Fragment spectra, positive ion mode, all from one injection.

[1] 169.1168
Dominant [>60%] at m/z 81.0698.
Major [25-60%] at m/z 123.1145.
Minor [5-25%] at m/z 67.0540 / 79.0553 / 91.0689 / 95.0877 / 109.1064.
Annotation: No confident match or formula. RT = 612 s

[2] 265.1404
Dominant [>60%] at m/z 83.0492 [C5H7O+].
Minor [5-25%] at m/z 93.0675 / 107.0858 [C8H11+] / 119.0847 [C9H11+] / 123.0835 / 131.0816 / 135.0928 / 147.0798 [C10H11O+] / 173.0568 / 187.1040.
Annotation: Best ion formula, uncertain: C15H21O4+. Estimated probability 0.56. RT = 618 s.
Chance of each structure for C15H20O4 [M+H]+: hydroxyanthecotulide, C=C1C(=O)OCC1C(O)C=C(C)CC(=O)C=C(C)C 0.10 | not listed 0.90

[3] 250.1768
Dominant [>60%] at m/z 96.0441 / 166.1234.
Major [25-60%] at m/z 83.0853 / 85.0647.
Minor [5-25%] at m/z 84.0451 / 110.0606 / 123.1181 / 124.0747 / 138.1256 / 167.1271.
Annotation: Tentative formulas, best first: C15H24NO2+ (score 0.27, explains 80%). By mass alone: 123.1181 C9H15+, 84.0451 C4H6NO+, 83.0853 C6H11+. RT = 620 s

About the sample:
Organism: Myoporum bateae
Mass spectrometer: micrOTOF-Q II
Study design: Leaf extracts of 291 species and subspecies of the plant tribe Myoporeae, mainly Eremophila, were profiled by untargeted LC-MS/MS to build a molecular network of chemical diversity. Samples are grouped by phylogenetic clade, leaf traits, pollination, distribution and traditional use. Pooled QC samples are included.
Setting: southeastern temperate
Phylogenetic clade: ag
Material: leaf extract
Data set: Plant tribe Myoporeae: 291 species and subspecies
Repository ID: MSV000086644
